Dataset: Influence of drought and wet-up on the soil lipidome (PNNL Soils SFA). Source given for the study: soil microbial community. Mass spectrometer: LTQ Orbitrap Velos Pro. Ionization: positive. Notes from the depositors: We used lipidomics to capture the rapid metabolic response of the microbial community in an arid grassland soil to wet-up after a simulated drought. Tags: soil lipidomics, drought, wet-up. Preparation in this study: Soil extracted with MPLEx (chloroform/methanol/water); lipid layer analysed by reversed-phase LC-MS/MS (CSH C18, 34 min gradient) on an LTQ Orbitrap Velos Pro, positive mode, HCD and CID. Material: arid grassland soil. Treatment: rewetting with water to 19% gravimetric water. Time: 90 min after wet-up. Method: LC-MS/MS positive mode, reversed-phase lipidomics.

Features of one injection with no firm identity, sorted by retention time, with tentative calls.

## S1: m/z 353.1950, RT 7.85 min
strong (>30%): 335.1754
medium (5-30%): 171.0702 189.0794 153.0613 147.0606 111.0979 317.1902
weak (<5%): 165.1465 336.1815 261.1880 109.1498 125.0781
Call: The ion is C19H29O6+. A better scan would help confirm this. Some main peaks are unassigned, so the spectrum may be mixed.

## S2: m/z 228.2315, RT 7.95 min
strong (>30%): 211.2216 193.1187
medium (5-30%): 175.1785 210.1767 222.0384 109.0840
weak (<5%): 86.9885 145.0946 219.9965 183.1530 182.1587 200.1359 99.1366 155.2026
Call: Best ion formula, uncertain: C14H30NO+. A better scan would help confirm this. Some main peaks are unassigned, so the spectrum may be mixed.

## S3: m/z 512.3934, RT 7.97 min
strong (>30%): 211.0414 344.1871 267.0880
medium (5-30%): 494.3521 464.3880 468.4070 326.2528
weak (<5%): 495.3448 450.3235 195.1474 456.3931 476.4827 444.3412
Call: Best ion formula, uncertain: C29H54NO6+. A better scan would help confirm this.

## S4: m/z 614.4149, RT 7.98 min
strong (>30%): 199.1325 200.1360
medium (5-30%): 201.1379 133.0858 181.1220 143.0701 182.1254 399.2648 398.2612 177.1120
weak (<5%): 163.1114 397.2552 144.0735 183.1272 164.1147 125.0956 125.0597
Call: Best ion formula, uncertain: C33H58NO9+. The selected precursor is its M+2 isotope peak. (p = 0.61)

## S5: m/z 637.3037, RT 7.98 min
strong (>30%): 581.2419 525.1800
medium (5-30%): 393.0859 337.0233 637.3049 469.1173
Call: Neutral losses: C4H8 to 581.2419. Candidate ion formulas, none certain: C27H50NaO15+ (score 0.36, explains 100%).

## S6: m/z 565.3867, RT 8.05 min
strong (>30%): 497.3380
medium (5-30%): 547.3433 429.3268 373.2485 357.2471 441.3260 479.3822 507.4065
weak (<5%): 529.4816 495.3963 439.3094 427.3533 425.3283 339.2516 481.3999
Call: Best ion formula, uncertain: C36H53O5+. Class: Prenol lipids. A better scan would help confirm this. (p = 0.87).
Peak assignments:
497.3380 = C35H45O2+ (CH8O3 lost)

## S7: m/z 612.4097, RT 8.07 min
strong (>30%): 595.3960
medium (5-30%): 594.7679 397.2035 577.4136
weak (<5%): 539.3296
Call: Best ion formula, uncertain: C33H58NO9+. A better scan would help confirm this. Some main peaks are unassigned, so the spectrum may be mixed.

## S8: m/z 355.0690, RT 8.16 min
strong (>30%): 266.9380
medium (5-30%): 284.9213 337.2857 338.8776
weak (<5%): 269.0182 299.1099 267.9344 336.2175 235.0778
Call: Reads as inorganic or metal-containing ion. (p = 0.80)

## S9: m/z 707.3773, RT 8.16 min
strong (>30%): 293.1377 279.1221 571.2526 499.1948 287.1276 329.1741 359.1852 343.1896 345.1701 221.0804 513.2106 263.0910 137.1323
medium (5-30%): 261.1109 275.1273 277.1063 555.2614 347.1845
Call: Candidate ion formulas, none certain: C41H55O10+ (score 0.68, explains 93%). Top candidate: [M+H]+ of C41H54O10. Under C41H55O10+: fragments: 571.2526 C31H39O10+, 513.2106 C28H33O9+, 499.1948 C27H31O9+, 359.1852 C21H27O5+, 347.1845 C20H27O5+, 345.1701 C20H25O5+, 343.1896 C21H27O4+, 329.1741 C20H25O4+, 293.1377 C16H21O5+, 287.1276 C17H19O4+, 279.1221 C15H19O5+, 277.1063 C15H17O5+, 275.1273 C16H19O4+, 263.0910 C14H15O5+, 261.1109 C15H17O4+, 221.0804 C12H13O4+, 137.1323 C10H17+.

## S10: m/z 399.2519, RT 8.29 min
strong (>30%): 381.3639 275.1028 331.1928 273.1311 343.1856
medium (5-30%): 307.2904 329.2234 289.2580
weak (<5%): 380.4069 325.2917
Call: The ion is C25H35O4+. A better scan would help confirm this. Some main peaks are unassigned, so the spectrum may be mixed.

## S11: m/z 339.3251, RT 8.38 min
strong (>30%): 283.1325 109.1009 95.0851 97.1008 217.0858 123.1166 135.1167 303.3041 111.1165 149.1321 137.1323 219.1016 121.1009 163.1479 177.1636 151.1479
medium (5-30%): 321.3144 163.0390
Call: Likely formula C22H42O2 ([M+H]+, ion C22H43O2+). (p = 0.77).
Peak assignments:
95.0851 = C7H11+
97.1008 = C7H13+
109.1009 = C8H13+
111.1165 = C8H15+
121.1009 = C9H13+
123.1166 = C9H15+
135.1167 = C10H15+
137.1323 = C10H17+
149.1321 = C11H17+
151.1479 = C11H19+
163.1479 = C12H19+
177.1636 = C13H21+
303.3041 = C22H39+ (2 H2O lost)
321.3144 = C22H41O+ (H2O lost)

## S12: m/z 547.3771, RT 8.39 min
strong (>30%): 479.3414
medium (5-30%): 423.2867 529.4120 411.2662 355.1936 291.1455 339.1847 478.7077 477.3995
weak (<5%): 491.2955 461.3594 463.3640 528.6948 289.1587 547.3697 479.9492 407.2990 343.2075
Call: Best ion formula, uncertain: C36H51O4+. This ion alone may not settle the call. Some main peaks are unassigned, so the spectrum may be mixed.

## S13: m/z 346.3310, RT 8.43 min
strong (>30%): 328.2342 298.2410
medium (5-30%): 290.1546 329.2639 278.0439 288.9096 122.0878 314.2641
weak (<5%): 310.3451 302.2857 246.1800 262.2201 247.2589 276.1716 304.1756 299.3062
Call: Best ion formula, uncertain: C20H44NO3+. Some main peaks are unassigned, so the spectrum may be mixed.

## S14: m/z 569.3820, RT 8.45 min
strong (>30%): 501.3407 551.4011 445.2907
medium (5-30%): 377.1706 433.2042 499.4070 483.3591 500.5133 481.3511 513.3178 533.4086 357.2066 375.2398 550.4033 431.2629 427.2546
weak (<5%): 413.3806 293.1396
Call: The ion is C35H53O6+. A better scan would help confirm this.

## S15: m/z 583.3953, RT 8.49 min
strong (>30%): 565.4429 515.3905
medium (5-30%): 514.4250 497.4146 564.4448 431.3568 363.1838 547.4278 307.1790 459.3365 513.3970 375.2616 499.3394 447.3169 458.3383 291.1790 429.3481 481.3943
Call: The ion is C36H55O6+. A better scan would help confirm this. Some main peaks are unassigned, so the spectrum may be mixed.

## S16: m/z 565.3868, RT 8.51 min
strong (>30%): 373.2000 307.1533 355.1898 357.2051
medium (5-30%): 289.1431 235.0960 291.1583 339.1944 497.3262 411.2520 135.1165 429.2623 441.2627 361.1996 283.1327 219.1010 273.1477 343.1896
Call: Best ion formula, uncertain: C36H53O5+. Class: Prenol lipids. (p = 0.88).
Peak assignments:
135.1165 = C10H15+
219.1010 = C13H15O3+
235.0960 = C13H15O4+
273.1477 = C17H21O3+
283.1327 = C18H19O3+
289.1431 = C17H21O4+
291.1583 = C17H23O4+
307.1533 = C17H23O5+
339.1944 = C22H27O3+
343.1896 = C21H27O4+
355.1898 = C22H27O4+
357.2051 = C22H29O4+
361.1996 = C21H29O5+
373.2000 = C22H29O5+
411.2520 = C26H35O4+
429.2623 = C26H37O5+
441.2627 = C27H37O5+
497.3262 = C31H45O5+ (C5H8 lost)

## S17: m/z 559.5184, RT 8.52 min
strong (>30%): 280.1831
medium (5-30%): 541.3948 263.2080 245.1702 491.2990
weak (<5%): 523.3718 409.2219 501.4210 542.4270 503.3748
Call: Best ion formula, uncertain: C36H67N2O2+. This ion alone may not settle the call.

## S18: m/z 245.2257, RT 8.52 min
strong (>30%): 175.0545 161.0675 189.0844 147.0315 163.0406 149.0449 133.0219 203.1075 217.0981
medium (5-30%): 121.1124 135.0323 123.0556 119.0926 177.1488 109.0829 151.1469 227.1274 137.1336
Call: The ion is C18H29+. A better scan would help confirm this. Some main peaks are unassigned, so the spectrum may be mixed.

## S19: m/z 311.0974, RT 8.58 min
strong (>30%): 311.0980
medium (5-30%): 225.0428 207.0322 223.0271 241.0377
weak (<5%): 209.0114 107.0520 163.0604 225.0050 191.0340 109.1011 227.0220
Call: Reads as siloxane background ion. (p = 0.95)

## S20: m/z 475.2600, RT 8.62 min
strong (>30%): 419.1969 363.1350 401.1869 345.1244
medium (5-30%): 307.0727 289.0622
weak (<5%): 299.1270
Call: Neutral losses: C4H8 to 419.1969. Candidate ion formulas, none certain: C27H40O5P+ (score 0.43, explains 100%); C26H39N2O4S+ (score 0.12, explains 95%).

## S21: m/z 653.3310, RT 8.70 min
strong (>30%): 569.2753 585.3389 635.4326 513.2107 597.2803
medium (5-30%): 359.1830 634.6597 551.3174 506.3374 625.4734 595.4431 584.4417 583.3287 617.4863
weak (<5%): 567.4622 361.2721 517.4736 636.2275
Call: Best ion formula, uncertain: C33H50N4NaO6S+. A better scan would help confirm this. (p = 0.72).
Peak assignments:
513.2107 = C24H34N4NaO5S+
597.2803 = C30H44N3NaO6S+•
Structure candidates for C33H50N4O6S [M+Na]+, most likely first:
Remikiren, CC(C)(C)S(=O)(=O)CC(Cc1ccccc1)C(=O)NC(Cc1cnc[nH]1)C(=O)NC(CC1CCCCC1)C(O)C(O)C1CC1 0.29
not listed 0.71

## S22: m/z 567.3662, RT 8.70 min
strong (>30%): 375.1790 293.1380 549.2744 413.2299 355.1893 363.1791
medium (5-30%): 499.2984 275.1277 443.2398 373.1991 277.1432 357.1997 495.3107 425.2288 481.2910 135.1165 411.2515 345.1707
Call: Likely formula C35H50O6 ([M+H]+, ion C35H51O6+). (p = 0.85).
Peak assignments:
135.1165 = C10H15+
275.1277 = C16H19O4+
277.1432 = C16H21O4+
293.1380 = C16H21O5+
355.1893 = C22H27O4+
363.1791 = C20H27O6+
373.1991 = C22H29O5+
375.1790 = C21H27O6+
411.2515 = C26H35O4+
413.2299 = C25H33O5+
425.2288 = C26H33O5+
443.2398 = C26H35O6+
481.2910 = C30H41O5+ (C5H10O lost)
495.3107 = C31H43O5+ (C4H8O lost)

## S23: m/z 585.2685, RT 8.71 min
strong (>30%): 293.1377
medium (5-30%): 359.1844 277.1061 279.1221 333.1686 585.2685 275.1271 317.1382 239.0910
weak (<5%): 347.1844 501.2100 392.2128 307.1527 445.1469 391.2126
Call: Possibly a dimer of the ion at 293.1377. Candidate ion formulas, none certain: C32H41O10+ (score 0.89, explains 97%). Top candidate: [M+H]+ of C32H40O10. Under C32H41O10+: fragment formulas: 501.2100 C27H33O9+, 359.1844 C21H27O5+, 347.1844 C20H27O5+, 333.1686 C19H25O5+, 317.1382 C18H21O5+, 293.1377 C16H21O5+, 279.1221 C15H19O5+, 277.1061 C15H17O5+, 275.1271 C16H19O4+, 239.0910 C12H15O5+.

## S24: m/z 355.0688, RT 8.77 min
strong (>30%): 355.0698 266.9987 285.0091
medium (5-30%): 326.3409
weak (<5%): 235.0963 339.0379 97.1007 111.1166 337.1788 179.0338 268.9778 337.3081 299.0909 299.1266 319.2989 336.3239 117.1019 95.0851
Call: Reads as siloxane background ion. (p = 0.95)

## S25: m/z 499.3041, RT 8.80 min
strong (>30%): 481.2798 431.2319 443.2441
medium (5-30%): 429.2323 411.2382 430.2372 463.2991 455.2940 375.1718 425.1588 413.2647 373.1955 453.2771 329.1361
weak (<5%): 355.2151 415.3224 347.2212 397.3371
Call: Best ion formula, uncertain: C30H43O6+. A better scan would help confirm this. Some main peaks are unassigned, so the spectrum may be mixed.
